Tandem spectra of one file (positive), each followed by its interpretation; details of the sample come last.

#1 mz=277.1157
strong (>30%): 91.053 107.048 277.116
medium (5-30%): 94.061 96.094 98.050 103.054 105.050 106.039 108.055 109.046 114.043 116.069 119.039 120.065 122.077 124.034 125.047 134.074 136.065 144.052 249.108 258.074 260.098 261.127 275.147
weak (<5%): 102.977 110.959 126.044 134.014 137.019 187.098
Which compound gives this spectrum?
Tentative composition C12H18N2NaO4+. Estimated probability 0.69. Eluted at 4.3 min.
Peaks: 91.053 = C7H7+; 103.054 = C8H7+; 107.048 = C7H7O+; 120.065 = C4H10NO3+; 187.098 = C9H15O4+ (C3H3N2Na lost); 277.116 = C12H18N2NaO4+ precursor

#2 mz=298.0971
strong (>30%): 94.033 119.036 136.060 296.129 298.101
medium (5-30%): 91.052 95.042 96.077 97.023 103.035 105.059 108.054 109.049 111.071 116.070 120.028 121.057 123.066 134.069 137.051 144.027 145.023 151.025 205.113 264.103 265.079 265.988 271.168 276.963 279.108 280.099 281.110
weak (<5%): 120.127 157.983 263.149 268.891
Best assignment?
Small ions: 109.049 C3H9O4+. Eluted at 4.6 min.

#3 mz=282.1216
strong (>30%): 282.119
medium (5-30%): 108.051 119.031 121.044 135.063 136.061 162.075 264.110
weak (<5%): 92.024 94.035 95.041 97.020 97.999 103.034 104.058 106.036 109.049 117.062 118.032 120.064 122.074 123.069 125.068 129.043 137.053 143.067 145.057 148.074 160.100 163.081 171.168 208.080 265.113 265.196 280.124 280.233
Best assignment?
Tentative composition C11H16N5O4+. This scan alone may not settle the call. Eluted at 3.7 min.

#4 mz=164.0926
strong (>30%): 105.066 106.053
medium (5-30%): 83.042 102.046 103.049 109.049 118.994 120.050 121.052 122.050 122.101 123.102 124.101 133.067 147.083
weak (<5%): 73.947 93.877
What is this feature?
Tentative composition C7H10N5+. This scan alone may not settle the call. Much of the strong signal is not assigned to this ion. Eluted at 2.1 min.

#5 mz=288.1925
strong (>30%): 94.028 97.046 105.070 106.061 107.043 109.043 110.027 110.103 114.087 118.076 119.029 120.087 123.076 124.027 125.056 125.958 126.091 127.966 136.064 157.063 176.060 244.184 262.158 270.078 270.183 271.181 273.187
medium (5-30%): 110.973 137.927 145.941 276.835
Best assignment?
Neutral losses: H2O to 270.183. Small ions: 105.070 C8H9+. Eluted at 2.7 min.

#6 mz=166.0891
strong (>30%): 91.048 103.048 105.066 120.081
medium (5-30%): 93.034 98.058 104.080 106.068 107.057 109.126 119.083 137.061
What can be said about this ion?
No confident match or formula. Eluted at 3.8 min.

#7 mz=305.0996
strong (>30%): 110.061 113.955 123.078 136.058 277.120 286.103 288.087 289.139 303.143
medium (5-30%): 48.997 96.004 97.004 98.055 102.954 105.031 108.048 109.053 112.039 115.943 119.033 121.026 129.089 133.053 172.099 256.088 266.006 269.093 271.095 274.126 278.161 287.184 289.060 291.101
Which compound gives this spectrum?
Small ions: 112.039 C5H6NO2+, 110.061 C6H8NO+. Eluted at 2.2 min.

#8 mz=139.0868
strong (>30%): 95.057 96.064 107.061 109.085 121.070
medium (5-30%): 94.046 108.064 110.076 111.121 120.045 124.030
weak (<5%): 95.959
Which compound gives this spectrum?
Likely formula C7H10N2O ([M+H]+, ion C7H11N2O+). Much of the strong signal is not assigned to this ion. Eluted at 4.5 min.

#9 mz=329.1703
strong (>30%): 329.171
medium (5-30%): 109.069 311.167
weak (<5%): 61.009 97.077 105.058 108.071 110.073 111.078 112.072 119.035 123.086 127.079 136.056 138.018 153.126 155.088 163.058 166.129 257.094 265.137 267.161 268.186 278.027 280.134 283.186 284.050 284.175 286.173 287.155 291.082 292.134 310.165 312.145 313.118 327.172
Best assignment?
Neutral losses: NH3 to 312.145. Small ions: 97.077 C5H9N2+. Eluted at 4.0 min.

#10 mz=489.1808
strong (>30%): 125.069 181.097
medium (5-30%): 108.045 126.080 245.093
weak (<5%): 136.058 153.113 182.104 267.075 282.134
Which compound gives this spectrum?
Tentative composition C20H33N4O6S2+. Eluted at 3.6 min.

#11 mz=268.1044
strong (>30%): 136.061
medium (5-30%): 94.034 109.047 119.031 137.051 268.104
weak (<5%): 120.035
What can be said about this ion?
[M+H]+ of C10H13N5O4, probably Adenosine, Nc1ncnc2c1ncn2C1OC(CO)C(O)C1O. This scan alone may not settle the call. Estimated probability 0.72. Eluted at 2.6 min.
Chance of each structure for C10H13N5O4 [M+H]+: Adenosine, Nc1ncnc2c1ncn2C1OC(CO)C(O)C1O (0.72); other (0.28)

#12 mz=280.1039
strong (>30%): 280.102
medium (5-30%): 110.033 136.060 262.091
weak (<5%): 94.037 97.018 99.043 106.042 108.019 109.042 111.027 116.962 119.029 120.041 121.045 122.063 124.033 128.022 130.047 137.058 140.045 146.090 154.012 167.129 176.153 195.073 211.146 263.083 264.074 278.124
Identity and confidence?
Likely formula C11H13N5O4 ([M+H]+, ion C11H14N5O4+). Eluted at 2.6 min.

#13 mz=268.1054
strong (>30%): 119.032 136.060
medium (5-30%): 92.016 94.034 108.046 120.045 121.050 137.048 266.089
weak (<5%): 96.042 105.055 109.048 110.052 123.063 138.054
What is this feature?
Likely Adenosine, Nc1ncnc2c1ncn2C1OC(CO)C(O)C1O or a close isomer (C10H13N5O4, [M+H]+). Estimated probability 0.80. Eluted at 2.1 min.
Chance of each structure for C10H13N5O4 [M+H]+: Adenosine, Nc1ncnc2c1ncn2C1OC(CO)C(O)C1O (0.27); 5-[(6-aminopurin-9-yl)methyl]oxolane-2,3,4-triol, Nc1ncnc2c1ncn2CC1OC(O)C(O)C1O (0.07); Nc1ncnc2c1ncn2C(C=O)OC(CO)CO (0.04); 5-(6-aminopurin-9-yl)-2,3,4-trihydroxypentanal, Nc1ncnc2c1ncn2CC(O)C(O)C(O)C=O (0.04); other (0.58)
Peaks: 120.045 = C7H6NO+; 121.050 = C4H9O4+; 136.060 = C4H10NO4+; 137.048 = C7H7NO2+•

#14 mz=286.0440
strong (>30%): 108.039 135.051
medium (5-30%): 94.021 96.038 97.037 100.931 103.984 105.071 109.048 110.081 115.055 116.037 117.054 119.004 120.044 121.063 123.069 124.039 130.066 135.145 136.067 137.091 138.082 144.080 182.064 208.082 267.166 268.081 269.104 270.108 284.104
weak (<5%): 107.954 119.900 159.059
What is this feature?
Unassigned. Eluted at 4.6 min.

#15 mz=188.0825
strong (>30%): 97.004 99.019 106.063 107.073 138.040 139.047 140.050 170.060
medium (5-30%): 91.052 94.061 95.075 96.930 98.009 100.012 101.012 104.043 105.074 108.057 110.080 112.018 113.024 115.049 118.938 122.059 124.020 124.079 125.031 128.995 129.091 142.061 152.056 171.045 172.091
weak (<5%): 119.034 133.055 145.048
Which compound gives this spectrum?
Not annotated. Eluted at 4.6 min.

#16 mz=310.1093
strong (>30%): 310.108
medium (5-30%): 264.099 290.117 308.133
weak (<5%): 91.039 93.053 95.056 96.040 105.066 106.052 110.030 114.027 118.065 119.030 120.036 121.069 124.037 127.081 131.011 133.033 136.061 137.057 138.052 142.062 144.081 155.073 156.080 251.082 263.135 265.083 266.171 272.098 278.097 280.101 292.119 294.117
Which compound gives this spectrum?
Small ions: 144.081 C10H10N+, 118.065 C8H8N+, 91.039 C3H7O3+. Eluted at 2.1 min.

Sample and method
Species: Niallia circulans
Acquired on: micrOTOF-Q II
Preparation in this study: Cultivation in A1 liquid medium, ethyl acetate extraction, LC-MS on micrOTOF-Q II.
Extract: ethyl acetate
Medium: A1 liquid medium
Material: culture extract
Dataset: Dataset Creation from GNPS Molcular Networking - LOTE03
Tags: Marine, Bacteria
